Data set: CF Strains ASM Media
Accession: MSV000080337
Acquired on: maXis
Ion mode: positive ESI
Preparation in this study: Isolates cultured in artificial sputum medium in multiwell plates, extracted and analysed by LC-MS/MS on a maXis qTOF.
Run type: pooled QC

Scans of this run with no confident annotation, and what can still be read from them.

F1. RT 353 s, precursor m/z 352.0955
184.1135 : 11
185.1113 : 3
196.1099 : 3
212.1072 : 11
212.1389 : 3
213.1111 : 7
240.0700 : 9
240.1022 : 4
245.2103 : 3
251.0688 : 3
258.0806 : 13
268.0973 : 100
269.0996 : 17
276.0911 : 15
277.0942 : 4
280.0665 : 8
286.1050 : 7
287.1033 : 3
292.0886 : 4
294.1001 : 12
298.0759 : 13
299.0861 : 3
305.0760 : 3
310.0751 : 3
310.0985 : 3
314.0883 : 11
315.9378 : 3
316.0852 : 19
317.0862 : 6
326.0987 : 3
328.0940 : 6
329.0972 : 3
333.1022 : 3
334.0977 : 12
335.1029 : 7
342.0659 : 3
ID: Likely Coumarin 314, CCOC(=O)c1cc2cc3c4c(c2oc1=O)CCCN4CCC3 (C18H19NO4, [M+K]+). Class: Coumarins and derivatives. Confidence 0.80.
Candidates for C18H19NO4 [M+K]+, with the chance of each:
Coumarin 314, CCOC(=O)c1cc2cc3c4c(c2oc1=O)CCCN4CCC3: 80%
other: 20%
Peaks:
184.1135: C13H14N+
212.1072: C14H14NO+
268.0973: C16H14NO3+ (*C(=O)c1cc2cc3c4c(c2oc1=O)CCCN4CCC3)
286.1050: C16H16NO4+ (*OC(=O)c1cc2cc3c4c(c2oc1=O)CCCN4CCC3)

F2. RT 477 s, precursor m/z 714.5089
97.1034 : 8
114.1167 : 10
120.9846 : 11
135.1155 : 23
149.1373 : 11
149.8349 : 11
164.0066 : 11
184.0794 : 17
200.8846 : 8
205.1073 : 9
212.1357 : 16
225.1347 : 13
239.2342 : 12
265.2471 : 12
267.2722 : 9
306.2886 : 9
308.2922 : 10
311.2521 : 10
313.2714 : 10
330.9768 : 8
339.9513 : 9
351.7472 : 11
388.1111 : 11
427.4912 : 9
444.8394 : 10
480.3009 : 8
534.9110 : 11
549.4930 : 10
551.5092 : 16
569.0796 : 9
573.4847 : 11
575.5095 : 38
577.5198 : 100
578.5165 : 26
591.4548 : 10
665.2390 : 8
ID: Tentatively the lipid PE 34:3 (C39H72NO8P, [M+H]+). Confidence 0.64.
Peaks:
135.1155: C10H15+
205.1073: C9H17O5+
308.2922: C20H38NO+
313.2714: C19H37O3+
573.4847: C37H65O4+
577.5198: C37H69O4+
578.5165: C36H68NO4+
591.4548: C36H64O4P+

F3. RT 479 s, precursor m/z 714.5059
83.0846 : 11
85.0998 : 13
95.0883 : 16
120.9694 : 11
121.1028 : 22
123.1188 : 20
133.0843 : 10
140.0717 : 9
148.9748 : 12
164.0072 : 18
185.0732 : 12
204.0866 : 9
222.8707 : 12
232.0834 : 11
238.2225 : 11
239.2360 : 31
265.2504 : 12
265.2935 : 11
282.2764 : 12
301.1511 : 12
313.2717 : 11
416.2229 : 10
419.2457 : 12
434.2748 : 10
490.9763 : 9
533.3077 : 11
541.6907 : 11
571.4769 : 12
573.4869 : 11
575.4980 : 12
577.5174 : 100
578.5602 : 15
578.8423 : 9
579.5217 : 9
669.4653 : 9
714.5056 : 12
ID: Tentatively the lipid PE 34:3 (C39H72NO8P, [M+H]+). Confidence 0.57.
Peaks:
83.0846: C6H11+
120.9694: C2H2O4P+
140.0717: C7H10NO2+
204.0866: C8H14NO5+
239.2360: C16H31O+
265.2504: C18H33O+
313.2717: C19H37O3+
416.2229: C20H35NO6P+
571.4769: C37H63O4+
573.4869: C37H65O4+
577.5174: C37H69O4+
714.5056: precursor

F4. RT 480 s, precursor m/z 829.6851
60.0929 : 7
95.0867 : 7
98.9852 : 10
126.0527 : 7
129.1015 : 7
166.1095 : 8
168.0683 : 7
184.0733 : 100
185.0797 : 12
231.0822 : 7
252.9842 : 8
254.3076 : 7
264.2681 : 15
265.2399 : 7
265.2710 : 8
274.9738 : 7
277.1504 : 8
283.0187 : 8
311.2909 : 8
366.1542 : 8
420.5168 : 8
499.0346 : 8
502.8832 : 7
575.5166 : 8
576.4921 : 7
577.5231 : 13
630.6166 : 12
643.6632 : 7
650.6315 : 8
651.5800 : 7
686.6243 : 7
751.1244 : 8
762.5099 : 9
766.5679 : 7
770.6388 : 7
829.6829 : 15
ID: Tentative composition C47H94N2O7P+. A better scan would help confirm this. Confidence 0.73.
Peaks:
95.0867: C7H11+
98.9852: H4O4P+
129.1015: C6H13N2O+
184.0733: C5H15NO4P+
185.0797: C9H13O4+
231.0822: C17H11O+
264.2681: C18H34N+
630.6166: C42H80NO2+
770.6388: C45H89NO6P+
829.6829: precursor

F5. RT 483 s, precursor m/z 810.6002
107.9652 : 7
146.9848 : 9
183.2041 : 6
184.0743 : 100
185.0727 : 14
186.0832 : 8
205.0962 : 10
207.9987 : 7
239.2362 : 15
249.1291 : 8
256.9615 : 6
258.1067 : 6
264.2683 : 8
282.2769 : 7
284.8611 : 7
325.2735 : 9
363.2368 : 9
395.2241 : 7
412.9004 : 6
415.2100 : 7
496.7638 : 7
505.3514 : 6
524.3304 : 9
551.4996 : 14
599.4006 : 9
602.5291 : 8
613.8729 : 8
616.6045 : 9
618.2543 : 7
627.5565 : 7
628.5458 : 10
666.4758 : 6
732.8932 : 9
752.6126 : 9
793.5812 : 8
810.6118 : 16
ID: Ion C46H85NO8P+, likely [M+H]+ of C46H84NO8P; structure open. Class: Glycerophospholipids. Confidence 0.94.
Peaks:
146.9848: C4H4O4P+
239.2362: C16H31O+
249.1291: C18H17O+
264.2683: C18H34N+
282.2769: C18H36NO+
325.2735: C20H37O3+
524.3304: C25H51NO8P+
602.5291: C35H73NO4P+
616.6045: C41H78NO2+
793.5812: C46H82O8P+

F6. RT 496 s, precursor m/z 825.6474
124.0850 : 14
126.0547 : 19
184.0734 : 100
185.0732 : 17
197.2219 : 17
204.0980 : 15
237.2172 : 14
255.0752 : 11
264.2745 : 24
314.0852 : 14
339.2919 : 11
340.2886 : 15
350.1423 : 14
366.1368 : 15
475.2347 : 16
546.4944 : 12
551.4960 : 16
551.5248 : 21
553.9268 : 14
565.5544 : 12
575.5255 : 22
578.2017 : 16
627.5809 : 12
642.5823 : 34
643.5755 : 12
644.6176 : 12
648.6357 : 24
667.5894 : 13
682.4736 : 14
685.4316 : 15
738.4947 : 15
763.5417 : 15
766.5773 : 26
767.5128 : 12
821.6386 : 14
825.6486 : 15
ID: Tentative composition C47H90N2O7P+.
Peaks:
126.0547: C6H8NO2+
184.0734: C5H15NO4P+
642.5823: C42H76NO3+
766.5773: C44H81NO7P+
825.6486: precursor

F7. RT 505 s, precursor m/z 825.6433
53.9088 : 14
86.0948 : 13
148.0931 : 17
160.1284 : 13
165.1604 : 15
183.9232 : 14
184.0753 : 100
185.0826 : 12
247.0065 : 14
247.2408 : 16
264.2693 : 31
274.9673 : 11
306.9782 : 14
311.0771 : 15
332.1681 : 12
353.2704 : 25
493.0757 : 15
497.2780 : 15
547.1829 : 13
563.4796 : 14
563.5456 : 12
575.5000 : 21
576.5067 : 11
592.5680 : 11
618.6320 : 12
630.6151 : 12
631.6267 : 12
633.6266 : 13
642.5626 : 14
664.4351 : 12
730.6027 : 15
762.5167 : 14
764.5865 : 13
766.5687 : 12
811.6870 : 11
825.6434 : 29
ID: Tentative composition C47H90N2O7P+. A better scan would help confirm this. Confidence 0.68.
Peaks:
184.0753: C12H10NO+
247.2408: C18H31+
264.2693: C18H34N+
311.0771: C13H16N2O5P+
592.5680: C38H74NO3+
766.5687: C44H81NO7P+
825.6434: precursor

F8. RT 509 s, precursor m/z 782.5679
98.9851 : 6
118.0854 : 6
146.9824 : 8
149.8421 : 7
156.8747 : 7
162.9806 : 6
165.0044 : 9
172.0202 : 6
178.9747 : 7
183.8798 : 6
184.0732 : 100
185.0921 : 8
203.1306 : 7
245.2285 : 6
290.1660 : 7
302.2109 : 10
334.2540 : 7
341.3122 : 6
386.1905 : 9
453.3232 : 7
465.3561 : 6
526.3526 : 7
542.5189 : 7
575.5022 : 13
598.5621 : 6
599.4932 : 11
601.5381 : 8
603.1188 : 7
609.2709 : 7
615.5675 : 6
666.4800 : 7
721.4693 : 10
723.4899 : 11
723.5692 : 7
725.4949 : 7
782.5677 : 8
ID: Probably PC 36:4, C44H80NO8P, as [M+H]+. Confidence 0.90.
Peaks:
98.9851: H4O4P+
118.0854: C5H12NO2+
178.9747: C4H4O6P+
184.0732: C5H15NO4P+
245.2285: C18H29+
302.2109: C19H28NO2+
334.2540: C24H32N+
465.3561: C28H49O5+
526.3526: C25H53NO8P+
575.5022: C37H67O4+
723.5692: C43H80O6P+
782.5677: precursor
